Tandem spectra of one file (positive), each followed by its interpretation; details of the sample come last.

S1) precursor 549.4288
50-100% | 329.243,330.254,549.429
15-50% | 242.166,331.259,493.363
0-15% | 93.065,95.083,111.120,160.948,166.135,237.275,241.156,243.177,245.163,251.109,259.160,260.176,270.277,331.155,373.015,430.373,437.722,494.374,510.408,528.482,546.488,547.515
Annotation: Neutral losses: C4H8 to 493.363. Tentative formulas, best first: C32H57N2O5+ 0.09. tR 823 s.

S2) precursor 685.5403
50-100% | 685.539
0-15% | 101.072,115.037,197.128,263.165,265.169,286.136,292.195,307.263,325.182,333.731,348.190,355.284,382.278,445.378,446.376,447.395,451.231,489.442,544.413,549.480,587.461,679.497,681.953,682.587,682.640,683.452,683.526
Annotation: By mass alone: 101.072 C4H9N2O+. tR 822 s.

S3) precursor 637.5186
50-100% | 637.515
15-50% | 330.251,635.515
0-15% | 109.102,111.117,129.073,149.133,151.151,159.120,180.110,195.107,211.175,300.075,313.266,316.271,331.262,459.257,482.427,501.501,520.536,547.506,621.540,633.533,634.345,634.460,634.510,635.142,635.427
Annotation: By mass alone: 149.133 C11H17+, 111.117 C8H15+, 109.102 C8H13+. tR 816 s.

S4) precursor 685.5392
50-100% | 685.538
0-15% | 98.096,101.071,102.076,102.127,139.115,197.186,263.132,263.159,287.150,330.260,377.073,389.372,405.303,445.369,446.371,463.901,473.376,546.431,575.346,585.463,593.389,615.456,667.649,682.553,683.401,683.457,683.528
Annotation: By mass alone: 102.127 C6H16N+, 101.071 C4H9N2O+, 98.096 C6H12N+. tR 824 s.

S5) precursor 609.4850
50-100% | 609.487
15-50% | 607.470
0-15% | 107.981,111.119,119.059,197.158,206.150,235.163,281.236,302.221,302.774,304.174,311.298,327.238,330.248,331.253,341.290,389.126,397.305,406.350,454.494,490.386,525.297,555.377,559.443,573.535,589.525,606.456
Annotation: Tentative composition C40H65O4+. This scan alone may not settle the call. tR 820 s.

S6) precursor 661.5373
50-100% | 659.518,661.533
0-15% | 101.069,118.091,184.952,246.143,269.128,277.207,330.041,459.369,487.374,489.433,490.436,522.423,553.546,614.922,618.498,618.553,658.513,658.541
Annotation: Reads as inorganic or metal-containing ion. This scan alone may not settle the call. Estimated probability 0.72. tR 818 s.

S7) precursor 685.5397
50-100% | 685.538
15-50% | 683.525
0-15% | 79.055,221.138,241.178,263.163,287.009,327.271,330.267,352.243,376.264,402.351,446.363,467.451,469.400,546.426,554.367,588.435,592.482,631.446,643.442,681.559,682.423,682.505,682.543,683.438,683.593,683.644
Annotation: By mass alone: 79.055 C6H7+. Tentative formulas, best first: C43H73O6+ 0.31. tR 820 s.

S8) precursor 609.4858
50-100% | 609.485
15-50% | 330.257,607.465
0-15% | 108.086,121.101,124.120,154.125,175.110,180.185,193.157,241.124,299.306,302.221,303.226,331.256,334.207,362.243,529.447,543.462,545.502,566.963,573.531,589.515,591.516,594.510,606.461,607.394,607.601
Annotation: Tentative composition C40H65O4+. This scan alone may not settle the call. tR 815 s.

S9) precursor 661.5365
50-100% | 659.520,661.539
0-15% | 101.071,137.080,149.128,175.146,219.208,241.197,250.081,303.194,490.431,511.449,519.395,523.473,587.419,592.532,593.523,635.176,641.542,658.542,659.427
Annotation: Reads as inorganic or metal-containing ion. This scan alone may not settle the call. Estimated probability 0.73. tR 815 s.

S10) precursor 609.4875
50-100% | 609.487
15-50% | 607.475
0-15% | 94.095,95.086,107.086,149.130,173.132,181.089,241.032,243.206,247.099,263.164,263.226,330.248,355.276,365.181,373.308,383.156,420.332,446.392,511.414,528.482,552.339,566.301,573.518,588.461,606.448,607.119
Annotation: Tentative composition C40H65O4+. This scan alone may not settle the call. tR 821 s.

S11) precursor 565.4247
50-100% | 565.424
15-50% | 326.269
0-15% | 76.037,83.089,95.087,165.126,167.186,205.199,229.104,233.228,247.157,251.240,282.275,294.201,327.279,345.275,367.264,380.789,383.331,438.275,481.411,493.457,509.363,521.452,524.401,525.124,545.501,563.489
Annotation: Neutral losses: C4H8 to 509.363. By mass alone: 95.087 C7H11+. tR 822 s.

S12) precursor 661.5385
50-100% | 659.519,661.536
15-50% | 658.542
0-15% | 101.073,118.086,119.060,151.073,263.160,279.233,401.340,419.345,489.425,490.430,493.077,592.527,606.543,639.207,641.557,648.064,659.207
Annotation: Reads as inorganic or metal-containing ion. This scan alone may not settle the call. Estimated probability 0.63. tR 818 s.

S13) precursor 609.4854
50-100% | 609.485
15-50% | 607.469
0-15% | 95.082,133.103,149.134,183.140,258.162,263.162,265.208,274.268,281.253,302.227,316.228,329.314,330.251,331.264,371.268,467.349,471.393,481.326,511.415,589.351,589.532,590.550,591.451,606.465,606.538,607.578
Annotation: Tentative composition C40H65O4+. This scan alone may not settle the call. tR 822 s.

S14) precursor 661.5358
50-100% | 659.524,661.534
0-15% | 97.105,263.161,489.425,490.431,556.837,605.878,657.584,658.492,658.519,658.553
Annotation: Reads as inorganic or metal-containing ion. This scan alone may not settle the call. Estimated probability 0.62. tR 819 s.

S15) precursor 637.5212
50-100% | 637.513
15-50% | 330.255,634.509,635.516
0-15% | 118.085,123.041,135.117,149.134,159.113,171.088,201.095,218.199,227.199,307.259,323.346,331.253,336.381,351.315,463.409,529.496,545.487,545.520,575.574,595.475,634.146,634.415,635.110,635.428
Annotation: By mass alone: 149.134 C11H17+. tR 814 s.

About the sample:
Source: Mus musculus
Mass spectrometer: maXis
Preparation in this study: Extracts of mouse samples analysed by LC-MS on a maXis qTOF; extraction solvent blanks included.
Genotype: Cd8a knockout
Model: STAM
Dataset: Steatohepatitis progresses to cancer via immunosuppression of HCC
Keywords: HCC, NAFLD, NASH
